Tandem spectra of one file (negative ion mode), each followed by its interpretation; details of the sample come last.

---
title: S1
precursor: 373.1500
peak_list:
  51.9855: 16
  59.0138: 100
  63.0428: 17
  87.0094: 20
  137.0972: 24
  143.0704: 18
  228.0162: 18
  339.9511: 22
Tentative composition C17H25O9-. The spectrum may be mixed. RT = 14.2 min CE 30.
Fragment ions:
- m/z 143.0704 C7H11O3-
- m/z 137.0972 C9H13O-
- m/z 87.0094 C3H3O3-
- m/z 59.0138 C2H3O2-

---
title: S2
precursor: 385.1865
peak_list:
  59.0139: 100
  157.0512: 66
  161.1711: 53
Tentative composition C19H29O8-. This scan alone may not settle the call. The spectrum may be mixed. RT = 14.2 min CE 30.
Fragment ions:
- m/z 157.0512 C7H9O4-
- m/z 59.0139 C2H3O2-

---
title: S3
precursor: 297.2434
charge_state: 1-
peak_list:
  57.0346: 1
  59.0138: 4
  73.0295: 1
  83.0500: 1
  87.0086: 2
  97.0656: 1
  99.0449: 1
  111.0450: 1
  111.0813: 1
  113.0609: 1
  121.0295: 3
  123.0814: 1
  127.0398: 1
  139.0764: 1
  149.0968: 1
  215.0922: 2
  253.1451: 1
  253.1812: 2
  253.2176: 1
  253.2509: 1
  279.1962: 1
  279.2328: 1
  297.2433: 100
Likely formula C18H34O3 ([M-H]-, ion C18H33O3-). RT = 14.2 min CE 30.
Fragment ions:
- m/z 297.2433 C18H33O3- (precursor)
- m/z 279.2328 C18H31O2- loss of H2O
- m/z 253.2176 C16H29O2- loss of C2H4O
- m/z 253.1812 C15H25O3- loss of C3H8
- m/z 149.0968 C10H13O-
- m/z 139.0764 C8H11O2-
- m/z 127.0398 C6H7O3-
- m/z 123.0814 C8H11O-
- m/z 113.0609 C6H9O2-
- m/z 111.0813 C7H11O-
- m/z 111.0450 C6H7O2-
- m/z 99.0449 C5H7O2-
- m/z 97.0656 C6H9O-
- m/z 87.0086 C3H3O3-
- m/z 83.0500 C5H7O-
- m/z 73.0295 C3H5O2-
- m/z 59.0138 C2H3O2-
- m/z 57.0346 C3H5O-

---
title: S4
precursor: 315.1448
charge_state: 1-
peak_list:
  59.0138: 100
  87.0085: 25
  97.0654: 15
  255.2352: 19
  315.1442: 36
Tentative composition C15H23O7-. This scan alone may not settle the call. The spectrum may be mixed. RT = 14.2 min CE 30.
Fragment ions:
- m/z 315.1442 C15H23O7- (precursor)
- m/z 97.0654 C6H9O-
- m/z 87.0085 C3H3O3-
- m/z 59.0138 C2H3O2-

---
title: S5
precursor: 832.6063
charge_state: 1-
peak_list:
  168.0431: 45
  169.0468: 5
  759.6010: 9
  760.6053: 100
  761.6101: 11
Ion formula C45H87NO10P-; adduct and structure open. RT = 14.2 min CE 30.

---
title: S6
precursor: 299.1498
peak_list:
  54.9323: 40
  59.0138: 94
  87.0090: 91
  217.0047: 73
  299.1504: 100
Tentative composition C15H23O6-. This scan alone may not settle the call. The spectrum may be mixed. RT = 14.2 min CE 30.
Fragment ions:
- m/z 299.1504 C15H23O6- (precursor)
- m/z 87.0090 C3H3O3-
- m/z 59.0138 C2H3O2-

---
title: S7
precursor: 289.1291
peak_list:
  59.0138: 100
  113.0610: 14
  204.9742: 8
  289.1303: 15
Ion formula C13H21O7-; adduct and structure open. This scan alone may not settle the call. The spectrum may be mixed. RT = 14.2 min CE 30.
Fragment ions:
- m/z 289.1303 C13H21O7- (precursor)
- m/z 113.0610 C6H9O2-
- m/z 59.0138 C2H3O2-

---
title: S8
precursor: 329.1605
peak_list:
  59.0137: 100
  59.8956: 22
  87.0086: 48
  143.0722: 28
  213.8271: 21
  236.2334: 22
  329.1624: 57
Ion formula C16H25O7-; adduct and structure open. This scan alone may not settle the call. RT = 14.2 min CE 30.
Fragment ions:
- m/z 329.1624 C16H25O7- (precursor)
- m/z 143.0722 C7H11O3-
- m/z 87.0086 C3H3O3-
- m/z 59.0137 C2H3O2-

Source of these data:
Sample origin: Caenorhabditis elegans
Acquired on: Thermo Orbitrap ID-X Tribrid
Preparation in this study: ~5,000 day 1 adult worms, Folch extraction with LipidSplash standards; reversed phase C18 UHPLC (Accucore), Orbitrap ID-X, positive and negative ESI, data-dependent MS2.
Material: whole worms (day 1 adults)
Method: negative mode lipidomics, C18
Time: day 1 adult
Medium: NGM plates with OP50, 51 mM NaCl
Genotype: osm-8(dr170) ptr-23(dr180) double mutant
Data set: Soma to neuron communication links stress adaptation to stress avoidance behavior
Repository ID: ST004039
